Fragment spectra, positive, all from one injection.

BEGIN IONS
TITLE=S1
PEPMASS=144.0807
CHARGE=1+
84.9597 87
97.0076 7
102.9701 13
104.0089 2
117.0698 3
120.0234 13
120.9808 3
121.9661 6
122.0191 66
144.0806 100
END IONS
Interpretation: Ion formula probably C10H10N+. This spectrum alone may not be enough to confirm it. Some main peaks are unassigned, so the spectrum may be mixed. RT 1.2 min.

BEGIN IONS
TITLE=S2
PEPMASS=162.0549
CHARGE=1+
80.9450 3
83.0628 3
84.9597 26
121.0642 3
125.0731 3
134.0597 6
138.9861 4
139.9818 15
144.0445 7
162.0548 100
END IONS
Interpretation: Precursor loses H2O to 144.0445, CO to 134.0597. Fragments: 144.0445 C9H6NO+, 134.0597 C8H8NO+. Ion formula probably C9H8NO2+. RT 1.4 min.

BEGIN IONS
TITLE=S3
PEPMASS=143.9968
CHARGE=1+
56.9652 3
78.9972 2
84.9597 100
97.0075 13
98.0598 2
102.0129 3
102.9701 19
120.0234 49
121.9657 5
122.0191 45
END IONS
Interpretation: Likely inorganic or metal-containing ion. This scan alone may not settle the call. (p = 0.78). RT 1.1 min.

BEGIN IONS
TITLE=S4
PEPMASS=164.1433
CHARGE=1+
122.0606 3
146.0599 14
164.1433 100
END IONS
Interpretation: Ion formula probably C11H18N+. This scan alone may not settle the call. RT 1.2 min.

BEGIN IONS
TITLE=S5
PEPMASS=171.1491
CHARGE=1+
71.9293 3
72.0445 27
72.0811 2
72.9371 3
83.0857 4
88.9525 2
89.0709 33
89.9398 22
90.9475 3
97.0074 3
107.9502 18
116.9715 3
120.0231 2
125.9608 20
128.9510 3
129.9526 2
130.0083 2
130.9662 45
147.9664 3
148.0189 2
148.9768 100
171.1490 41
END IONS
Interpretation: Peaks explained: 89.0709 C3H9N2O+, 72.0445 C3H6NO+. Ion formula probably C9H19N2O+. Some main peaks are unassigned, so the spectrum may be mixed. RT 0.9 min.

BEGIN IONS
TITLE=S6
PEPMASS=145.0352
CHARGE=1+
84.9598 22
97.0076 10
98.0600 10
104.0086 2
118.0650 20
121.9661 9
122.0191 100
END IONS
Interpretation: No confident match or formula. RT 1.0 min.

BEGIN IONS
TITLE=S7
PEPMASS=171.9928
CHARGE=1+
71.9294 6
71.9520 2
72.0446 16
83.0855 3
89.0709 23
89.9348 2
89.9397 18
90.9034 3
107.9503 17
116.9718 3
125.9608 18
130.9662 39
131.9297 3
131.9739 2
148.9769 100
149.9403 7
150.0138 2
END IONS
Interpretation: Likely inorganic or metal-containing ion. (p = 0.80). RT 1.5 min.

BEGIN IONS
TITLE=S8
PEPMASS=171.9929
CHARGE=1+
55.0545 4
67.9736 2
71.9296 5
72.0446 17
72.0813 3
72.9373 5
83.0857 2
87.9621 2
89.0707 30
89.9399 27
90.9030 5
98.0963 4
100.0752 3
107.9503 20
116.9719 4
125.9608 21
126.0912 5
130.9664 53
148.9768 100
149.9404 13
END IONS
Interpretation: Likely inorganic or metal-containing ion. (p = 0.80). RT 0.7 min.

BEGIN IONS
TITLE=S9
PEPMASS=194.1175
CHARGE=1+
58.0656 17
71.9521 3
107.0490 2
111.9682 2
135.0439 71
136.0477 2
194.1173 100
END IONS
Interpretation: Precursor loses C3H9N to 135.0439. Fragments: 135.0439 C8H7O2+, 58.0656 C3H8N+. Tentatively (4-carboxyphenyl)methyl-trimethylazanium, C[N+](C)(C)Cc1ccc(C(=O)O)cc1 (C11H16NO2, [M]+). (p = 0.58). RT 1.2 min.
Chance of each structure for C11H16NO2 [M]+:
58% (4-carboxyphenyl)methyl-trimethylazanium, C[N+](C)(C)Cc1ccc(C(=O)O)cc1
6% (3-carboxyphenyl)methyl-trimethylazanium, C[N+](C)(C)Cc1cccc(C(=O)O)c1
36% none of these

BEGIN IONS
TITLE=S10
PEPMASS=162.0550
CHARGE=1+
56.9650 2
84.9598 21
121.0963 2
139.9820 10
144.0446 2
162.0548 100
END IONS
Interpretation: Precursor loses H2O to 144.0446. Ion formula probably C9H8NO2+. RT 1.1 min.

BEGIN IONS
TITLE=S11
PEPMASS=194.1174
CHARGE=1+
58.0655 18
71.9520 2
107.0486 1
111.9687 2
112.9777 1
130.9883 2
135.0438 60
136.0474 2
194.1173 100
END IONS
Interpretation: Precursor loses C3H9N to 135.0438. Peaks explained: 135.0438 C8H7O2+, 58.0655 C3H8N+. Tentatively (4-carboxyphenyl)methyl-trimethylazanium, C[N+](C)(C)Cc1ccc(C(=O)O)cc1 (C11H16NO2, [M]+). (p = 0.58). RT 1.5 min.
Chance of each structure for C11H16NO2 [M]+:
58% (4-carboxyphenyl)methyl-trimethylazanium, C[N+](C)(C)Cc1ccc(C(=O)O)cc1
6% (3-carboxyphenyl)methyl-trimethylazanium, C[N+](C)(C)Cc1cccc(C(=O)O)c1
36% none of these

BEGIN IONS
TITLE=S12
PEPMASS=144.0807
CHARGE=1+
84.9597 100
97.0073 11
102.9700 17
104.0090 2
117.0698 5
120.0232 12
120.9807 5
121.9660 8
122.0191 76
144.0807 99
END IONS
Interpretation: Ion formula probably C10H10N+. This spectrum alone may not be enough to confirm it. Some main peaks are unassigned, so the spectrum may be mixed. RT 1.5 min.

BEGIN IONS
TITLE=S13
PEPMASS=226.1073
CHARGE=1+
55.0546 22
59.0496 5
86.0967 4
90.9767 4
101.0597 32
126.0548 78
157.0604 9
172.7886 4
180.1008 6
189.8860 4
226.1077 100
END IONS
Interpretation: Fragment formulas: 126.0548 C6H8NO2+, 101.0597 C5H9O2+. Ion formula probably C11H16NO4+. (p = 0.63). RT 1.3 min.
Chance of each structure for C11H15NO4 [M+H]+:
35% 5-(3-hydroxy-2-methyl-4-oxo-1-pyridinyl)pentanoic acid, Cc1c(O)c(=O)ccn1CCCCC(=O)O
65% none of these

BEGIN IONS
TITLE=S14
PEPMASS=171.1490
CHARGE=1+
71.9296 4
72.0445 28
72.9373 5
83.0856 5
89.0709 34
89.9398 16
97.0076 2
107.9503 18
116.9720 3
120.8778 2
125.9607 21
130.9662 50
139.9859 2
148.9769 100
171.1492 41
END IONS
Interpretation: Peaks explained: 89.0709 C3H9N2O+, 83.0856 C6H11+, 72.0445 C3H6NO+. Ion formula probably C9H19N2O+. Some main peaks are unassigned, so the spectrum may be mixed. RT 1.5 min.

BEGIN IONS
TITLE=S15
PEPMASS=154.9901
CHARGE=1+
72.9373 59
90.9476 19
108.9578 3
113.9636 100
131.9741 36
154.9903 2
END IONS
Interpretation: Likely inorganic or metal-containing ion. (p = 0.80). RT 1.4 min.

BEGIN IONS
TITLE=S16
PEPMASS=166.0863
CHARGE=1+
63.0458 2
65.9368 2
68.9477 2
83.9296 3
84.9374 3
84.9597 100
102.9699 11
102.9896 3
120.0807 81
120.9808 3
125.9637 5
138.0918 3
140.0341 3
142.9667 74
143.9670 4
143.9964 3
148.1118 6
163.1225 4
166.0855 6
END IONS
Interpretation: Precursor loses CH2O2 to 120.0807. Composition C9H12NO2+; not identified further. Some main peaks are unassigned, so the spectrum may be mixed. RT 0.6 min.

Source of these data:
Species: Rattus norvegicus
Mass spectrometer: Q Exactive
Preparation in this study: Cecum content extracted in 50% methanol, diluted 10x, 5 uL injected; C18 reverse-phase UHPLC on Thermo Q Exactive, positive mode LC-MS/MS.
This injection: setting: site MI; material: cecum; extract: 50% MeOH; method: C18 reverse phase, positive mode, Q Exactive
Data set: CMI - SEED - Cecum Metabolomics
Repository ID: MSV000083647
